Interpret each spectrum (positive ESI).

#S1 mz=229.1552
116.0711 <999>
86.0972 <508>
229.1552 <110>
[M+H]+ of C11H20N2O3; a weak lead is H-Ile-Pro-OH, CCC(C)C(N)C(=O)N1CCCC1C(=O)O or something close to it. Class: Carboxylic acids and derivatives. Estimated probability 0.64. Observed at 121 s.
Peaks:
  229.1552 C11H21N2O3+ (precursor)
  116.0711 C5H10NO2+
  86.0972 C5H12N+
Chance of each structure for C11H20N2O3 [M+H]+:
  H-Ile-Pro-OH, CCC(C)C(N)C(=O)N1CCCC1C(=O)O 35%
  Leucylproline, CC(C)CC(N)C(=O)N1CCCC1C(=O)O 15%
  not listed 50%

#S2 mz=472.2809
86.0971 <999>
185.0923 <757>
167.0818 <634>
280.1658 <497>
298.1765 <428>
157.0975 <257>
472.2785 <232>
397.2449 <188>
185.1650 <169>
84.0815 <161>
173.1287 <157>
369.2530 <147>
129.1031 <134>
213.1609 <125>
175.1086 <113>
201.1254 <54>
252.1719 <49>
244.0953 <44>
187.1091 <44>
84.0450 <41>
By mass alone: 129.1031 C6H13N2O+, 86.0971 C5H12N+, 84.0815 C5H10N+. Formula: undetermined. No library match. Observed at 158 s.

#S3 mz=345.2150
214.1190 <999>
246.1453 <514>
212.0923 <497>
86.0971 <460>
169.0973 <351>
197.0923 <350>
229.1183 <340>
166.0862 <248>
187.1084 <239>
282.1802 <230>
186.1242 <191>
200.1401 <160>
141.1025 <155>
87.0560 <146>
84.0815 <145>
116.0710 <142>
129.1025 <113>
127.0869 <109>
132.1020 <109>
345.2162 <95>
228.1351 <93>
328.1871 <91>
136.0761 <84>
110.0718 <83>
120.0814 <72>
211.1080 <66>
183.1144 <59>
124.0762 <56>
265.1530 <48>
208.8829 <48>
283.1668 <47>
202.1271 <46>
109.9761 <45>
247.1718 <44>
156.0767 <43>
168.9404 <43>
[M+H]+ of C15H28N4O5; a weak lead is Ile-Asn-Val, CCC(C)C(N)C(=O)NC(CC(N)=O)C(=O)NC(C(=O)O)C(C)C or something close to it. Class: Polypeptides. Estimated probability 0.50. Observed at 157 s.
Peaks:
  345.2162 C15H29N4O5+ (precursor)
  328.1871 C15H26N3O5+ (NH3 lost)
  283.1668 C14H23N2O4+ (CH6N2O lost)
  265.1530 C9H21N4O5+ (C6H8 lost)
  246.1453 C10H20N3O4+ (C5H9NO lost)
  228.1351 C10H18N3O3+
  214.1190 C9H16N3O3+
  212.0923 C10H14NO4+
  211.1080 C10H15N2O3+
  200.1401 C9H18N3O2+
  197.0923 C9H13N2O3+
  187.1084 C8H15N2O3+
  186.1242 C8H16N3O2+
  183.1144 C9H15N2O2+
  169.0973 C8H13N2O2+
  166.0862 C9H12NO2+
  156.0767 C6H10N3O2+
  141.1025 C7H13N2O+
  136.0761 C8H10NO+
  132.1020 C6H14NO2+
  129.1025 C6H13N2O+
  127.0869 C6H11N2O+
  124.0762 C7H10NO+
  120.0814 C8H10N+
  116.0710 C5H10NO2+
  110.0718 C5H8N3+
  87.0560 C3H7N2O+
  86.0971 C5H12N+
  84.0815 C5H10N+

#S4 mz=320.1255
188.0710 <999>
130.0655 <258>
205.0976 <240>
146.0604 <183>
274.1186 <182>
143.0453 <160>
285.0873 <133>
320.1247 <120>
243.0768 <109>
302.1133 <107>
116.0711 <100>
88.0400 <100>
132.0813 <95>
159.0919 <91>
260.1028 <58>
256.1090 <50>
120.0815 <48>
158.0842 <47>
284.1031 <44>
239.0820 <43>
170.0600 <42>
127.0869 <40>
[M+H]+ of C15H17N3O5; a weak lead is aspartyltryptophan, NC(CC(=O)O)C(=O)NC(Cc1c[nH]c2ccccc12)C(=O)O or something close to it. Class: Carboxylic acids and derivatives. Estimated probability 0.55. Observed at 162 s.
Peaks:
  320.1247 C15H18N3O5+ (precursor)
  256.1090 C14H14N3O2+ (CH2O2 + H2O lost)
  243.0768 C13H11N2O3+ (C2H7NO2 lost)
  239.0820 C14H11N2O2+ (CH7NO3 lost)
  205.0976 C11H13N2O2+
  188.0710 C11H10NO2+
  170.0600 C11H8NO+
  159.0919 C10H11N2+
  146.0604 C9H8NO+
  143.0453 C5H7N2O3+
  132.0813 C9H10N+
  130.0655 C9H8N+
  127.0869 C6H11N2O+
  120.0815 C8H10N+
  116.0711 C5H10NO2+
  88.0400 C3H6NO2+
Chance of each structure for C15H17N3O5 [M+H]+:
  aspartyltryptophan, NC(CC(=O)O)C(=O)NC(Cc1c[nH]c2ccccc12)C(=O)O 55%
  NC(CC(=O)NC(Cc1c[nH]c2ccccc12)C(=O)O)C(=O)O 4%
  not listed 41%

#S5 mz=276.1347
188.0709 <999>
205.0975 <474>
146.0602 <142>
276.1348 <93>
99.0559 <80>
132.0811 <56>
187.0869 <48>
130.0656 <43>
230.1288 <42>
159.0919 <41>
Likely Alanyl-tryptophan, CC(N)C(=O)NC(Cc1c[nH]c2ccccc12)C(=O)O or a close isomer (C14H17N3O3, [M+H]+). Class: Carboxylic acids and derivatives. Estimated probability 0.74. Observed at 152 s.
Peaks:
  276.1348 C14H18N3O3+ (precursor)
  205.0975 C11H13N2O2+ (C3H5NO lost)
  188.0709 C11H10NO2+ (C3H8N2O lost)
  187.0869 C11H11N2O+ (C3H7NO2 lost)
  159.0919 C10H11N2+
  146.0602 C9H8NO+
  132.0811 C9H10N+
  130.0656 C9H8N+
  99.0559 C4H7N2O+
Chance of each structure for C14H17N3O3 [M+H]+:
  Alanyl-tryptophan, CC(N)C(=O)NC(Cc1c[nH]c2ccccc12)C(=O)O 74%
  not listed 26%

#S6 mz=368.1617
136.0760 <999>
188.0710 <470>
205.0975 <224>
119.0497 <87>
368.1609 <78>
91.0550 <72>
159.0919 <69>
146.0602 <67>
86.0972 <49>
Likely YW dipeptide, NC(Cc1ccc(O)cc1)C(=O)NC(Cc1c[nH]c2ccccc12)C(=O)O or a close isomer (C20H21N3O4, [M+H]+). Class: Carboxylic acids and derivatives. Estimated probability 0.75. Observed at 176 s.
Peaks:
  368.1609 C20H22N3O4+ (precursor)
  205.0975 C11H13N2O2+
  188.0710 C11H10NO2+
  159.0919 C10H11N2+
  146.0602 C9H8NO+
  136.0760 C8H10NO+
  119.0497 C8H7O+
  91.0550 C7H7+
  86.0972 C5H12N+
Chance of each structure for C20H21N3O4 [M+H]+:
  YW dipeptide, NC(Cc1ccc(O)cc1)C(=O)NC(Cc1c[nH]c2ccccc12)C(=O)O 75%
  not listed 25%

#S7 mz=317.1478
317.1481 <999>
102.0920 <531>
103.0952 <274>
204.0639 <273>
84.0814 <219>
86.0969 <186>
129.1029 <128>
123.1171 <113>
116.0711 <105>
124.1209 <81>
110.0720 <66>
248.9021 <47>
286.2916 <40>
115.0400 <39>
Ion C15H22N2NaO4+, likely [M+Na]+ of C15H22N2O4; structure open. Estimated probability 0.71. Observed at 154 s.
Peaks:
  317.1481 C15H22N2NaO4+ (precursor)
  204.0639 C9H11NNaO3+
  129.1029 C6H13N2O+
  123.1171 C9H15+
  116.0711 C5H10NO2+
  115.0400 C5H7O3+
  102.0920 C5H12NO+
  86.0969 C5H12N+
  84.0814 C5H10N+
Chance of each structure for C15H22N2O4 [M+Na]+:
  troxipide, COc1cc(C(=O)NC2CCCNC2)cc(OC)c1OC 14%
  H-Leu-Tyr-OH, CC(C)CC(N)C(=O)NC(Cc1ccc(O)cc1)C(=O)O 5%
  not listed 81%

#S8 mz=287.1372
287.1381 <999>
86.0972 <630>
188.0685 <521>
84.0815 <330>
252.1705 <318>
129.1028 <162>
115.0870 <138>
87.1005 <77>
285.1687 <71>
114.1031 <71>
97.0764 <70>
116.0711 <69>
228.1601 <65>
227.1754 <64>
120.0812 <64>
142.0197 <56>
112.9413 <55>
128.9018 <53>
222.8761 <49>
Ion C14H20N2NaO3+, likely [M+Na]+ of C14H20N2O3; structure open. Estimated probability 0.71. Observed at 154 s.
Peaks:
  287.1381 C14H20N2NaO3+ (precursor)
  188.0685 C9H11NNaO2+ (C5H9NO lost)
  129.1028 C6H13N2O+
  120.0812 C8H10N+
  116.0711 C5H10NO2+
  115.0870 C5H11N2O+
  97.0764 C5H9N2+
  86.0972 C5H12N+
  84.0815 C5H10N+
Chance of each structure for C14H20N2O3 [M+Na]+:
  Propacetamol, CCN(CC)CC(=O)Oc1ccc(NC(C)=O)cc1 34%
  not listed 66%

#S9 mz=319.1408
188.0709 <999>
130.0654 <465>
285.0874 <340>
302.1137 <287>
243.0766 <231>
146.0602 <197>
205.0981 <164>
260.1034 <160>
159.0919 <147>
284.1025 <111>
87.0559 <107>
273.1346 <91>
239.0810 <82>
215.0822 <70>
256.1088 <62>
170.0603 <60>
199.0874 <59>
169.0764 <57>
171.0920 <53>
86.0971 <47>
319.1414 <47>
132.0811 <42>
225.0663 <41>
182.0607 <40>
Likely Asn-Trp, NC(=O)CC(N)C(=O)NC(Cc1c[nH]c2ccccc12)C(=O)O or a close isomer (C15H18N4O4, [M+H]+). Class: Carboxylic acids and derivatives. Estimated probability 0.72. Observed at 148 s.
Peaks:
  319.1414 C15H19N4O4+ (precursor)
  260.1034 C13H14N3O3+ (C2H5NO lost)
  256.1088 C14H14N3O2+ (CH5NO2 lost)
  225.0663 C13H9N2O2+ (C2H10N2O2 lost)
  215.0822 C12H11N2O2+
  205.0981 C11H13N2O2+
  199.0874 C12H11N2O+
  188.0709 C11H10NO2+
  182.0607 C12H8NO+
  171.0920 C11H11N2+
  170.0603 C11H8NO+
  169.0764 C11H9N2+
  159.0919 C10H11N2+
  146.0602 C9H8NO+
  132.0811 C9H10N+
  130.0654 C9H8N+
  87.0559 C3H7N2O+
  86.0971 C5H12N+
Chance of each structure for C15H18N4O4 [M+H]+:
  Asn-Trp, NC(=O)CC(N)C(=O)NC(Cc1c[nH]c2ccccc12)C(=O)O 72%
  not listed 28%

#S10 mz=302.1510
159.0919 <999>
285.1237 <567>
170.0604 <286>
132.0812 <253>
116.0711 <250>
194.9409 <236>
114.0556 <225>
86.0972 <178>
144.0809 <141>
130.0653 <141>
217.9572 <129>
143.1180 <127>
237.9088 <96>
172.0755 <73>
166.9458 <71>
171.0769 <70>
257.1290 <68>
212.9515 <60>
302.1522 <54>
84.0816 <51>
Likely trp-pro, NC(Cc1c[nH]c2ccccc12)C(=O)N1CCCC1C(=O)O or a close isomer (C16H19N3O3, [M+H]+). Class: Carboxylic acids and derivatives. Estimated probability 0.90. Observed at 171 s.
Peaks:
  302.1522 C16H20N3O3+ (precursor)
  285.1237 C16H17N2O3+ (NH3 lost)
  257.1290 C15H17N2O2+ (CH3NO lost)
  171.0769 C7H11N2O3+
  170.0604 C11H8NO+
  159.0919 C10H11N2+
  144.0809 C10H10N+
  143.1180 C7H15N2O+
  132.0812 C9H10N+
  130.0653 C9H8N+
  116.0711 C5H10NO2+
  114.0556 C5H8NO2+
  86.0972 C5H12N+
  84.0816 C5H10N+
Chance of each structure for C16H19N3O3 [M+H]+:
  trp-pro, NC(Cc1c[nH]c2ccccc12)C(=O)N1CCCC1C(=O)O 90%
  not listed 10%

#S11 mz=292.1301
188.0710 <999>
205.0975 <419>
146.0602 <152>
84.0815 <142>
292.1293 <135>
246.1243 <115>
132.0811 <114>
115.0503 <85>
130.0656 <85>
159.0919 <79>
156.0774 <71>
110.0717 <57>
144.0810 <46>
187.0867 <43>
Likely NC(CO)C(=O)NC(Cc1c[nH]c2ccccc12)C(=O)O or a close isomer (C14H17N3O4, [M+H]+). Class: Carboxylic acids and derivatives. Estimated probability 0.72. Observed at 146 s.
Peaks:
  292.1293 C14H18N3O4+ (precursor)
  246.1243 C13H16N3O2+ (CH2O2 lost)
  205.0975 C11H13N2O2+ (C3H5NO2 lost)
  188.0710 C11H10NO2+
  187.0867 C11H11N2O+
  159.0919 C10H11N2+
  156.0774 C6H10N3O2+
  146.0602 C9H8NO+
  144.0810 C10H10N+
  132.0811 C9H10N+
  130.0656 C9H8N+
  115.0503 C4H7N2O2+
  110.0717 C5H8N3+
  84.0815 C5H10N+
Chance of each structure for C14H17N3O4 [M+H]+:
  NC(CO)C(=O)NC(Cc1c[nH]c2ccccc12)C(=O)O 72%
  not listed 28%

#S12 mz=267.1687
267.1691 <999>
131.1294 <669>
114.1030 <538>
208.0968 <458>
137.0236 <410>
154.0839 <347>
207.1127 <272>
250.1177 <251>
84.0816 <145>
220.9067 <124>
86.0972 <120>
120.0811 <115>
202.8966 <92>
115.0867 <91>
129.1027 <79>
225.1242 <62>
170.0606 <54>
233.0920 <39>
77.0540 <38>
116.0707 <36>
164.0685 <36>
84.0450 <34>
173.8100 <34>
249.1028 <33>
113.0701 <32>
Neutral losses: C3H9N to 208.0968. By mass alone: 131.1294 C5H15N4+, 129.1027 C6H13N2O+, 120.0811 C8H10N+, 116.0707 C5H10NO2+, 115.0867 C5H11N2O+, 114.1030 C5H12N3+, 86.0972 C5H12N+, 84.0816 C5H10N+, 84.0450 C4H6NO+. Formula: undetermined. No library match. Observed at 157 s.

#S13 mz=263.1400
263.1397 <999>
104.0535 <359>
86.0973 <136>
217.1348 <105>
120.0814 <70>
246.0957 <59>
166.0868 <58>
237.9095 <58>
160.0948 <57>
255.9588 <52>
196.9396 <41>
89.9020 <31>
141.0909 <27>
Ion formula probably C14H19N2O3+. This scan alone may not settle the call. Observed at 128 s.

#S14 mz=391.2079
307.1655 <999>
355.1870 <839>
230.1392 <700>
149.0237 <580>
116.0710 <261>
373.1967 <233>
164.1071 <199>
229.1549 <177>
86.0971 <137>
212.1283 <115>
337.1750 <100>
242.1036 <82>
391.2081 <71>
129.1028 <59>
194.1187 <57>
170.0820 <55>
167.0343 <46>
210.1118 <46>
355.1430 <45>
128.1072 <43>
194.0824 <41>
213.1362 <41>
Ion C17H31N2O8+, likely [M+H]+ of C17H30N2O8; structure open. Class: Carboxylic acids and derivatives. Estimated probability 0.97. Observed at 145 s.
Peaks:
  391.2081 C17H31N2O8+ (precursor)
  355.1870 C17H27N2O6+ (2 H2O lost)
  242.1036 C11H16NO5+
  230.1392 C11H20NO4+
  229.1549 C11H21N2O3+
  212.1283 C11H18NO3+
  194.1187 C11H16NO2+
  194.0824 C10H12NO3+
  170.0820 C8H12NO3+
  167.0343 C8H7O4+
  164.1071 C10H14NO+
  149.0237 C8H5O3+
  129.1028 C6H13N2O+
  128.1072 C7H14NO+
  116.0710 C5H10NO2+
  86.0971 C5H12N+
Chance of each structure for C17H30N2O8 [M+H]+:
  CC(C)CC(NCC(=O)C(O)C(O)C(O)CO)C(=O)N1CCCC1C(=O)O (in silico) 15%
  not listed 85%

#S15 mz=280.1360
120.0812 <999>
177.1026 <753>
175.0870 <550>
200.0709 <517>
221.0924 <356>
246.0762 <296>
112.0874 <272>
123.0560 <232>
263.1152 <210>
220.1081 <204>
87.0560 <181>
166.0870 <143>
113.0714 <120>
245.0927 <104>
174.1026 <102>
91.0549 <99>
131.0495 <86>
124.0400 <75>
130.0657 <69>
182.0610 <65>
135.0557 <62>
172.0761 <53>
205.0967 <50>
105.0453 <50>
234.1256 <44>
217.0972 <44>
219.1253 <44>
By mass alone: 130.0657 C9H8N+, 124.0400 C6H6NO2+, 120.0812 C8H10N+, 91.0549 C7H7+. Formula: undetermined. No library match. Observed at 90 s.

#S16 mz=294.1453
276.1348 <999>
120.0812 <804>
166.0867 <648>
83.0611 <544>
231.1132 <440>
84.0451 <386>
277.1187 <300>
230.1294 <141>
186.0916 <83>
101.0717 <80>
[M+H]+ of C14H19N3O4; a weak lead is Gln-Phe, NC(=O)CCC(N)C(=O)NC(Cc1ccccc1)C(=O)O or something close to it. Class: Carboxylic acids and derivatives. Estimated probability 0.69. Observed at 92 s.
Peaks:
  277.1187 C14H17N2O4+ (NH3 lost)
  276.1348 C14H18N3O3+ (H2O lost)
  231.1132 C13H15N2O2+ (CH5NO2 lost)
  230.1294 C13H16N3O+ (CH2O2 + H2O lost)
  186.0916 C12H12NO+
  166.0867 C9H12NO2+
  120.0812 C8H10N+
  101.0717 C4H9N2O+
  84.0451 C4H6NO+
  83.0611 C4H7N2+
Chance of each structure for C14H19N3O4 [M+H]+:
  Gln-Phe, NC(=O)CCC(N)C(=O)NC(Cc1ccccc1)C(=O)O 69%
  not listed 31%

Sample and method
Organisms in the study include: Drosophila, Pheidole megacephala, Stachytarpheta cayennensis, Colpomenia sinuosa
Acquired on: Q Exactive
This injection: latitude and longitude as deposited: 21.64 N, 158.05 W; method: C18 reverse phase, positive mode, Q Exactive; extract: methanol-water (4:1); material: insect
Title: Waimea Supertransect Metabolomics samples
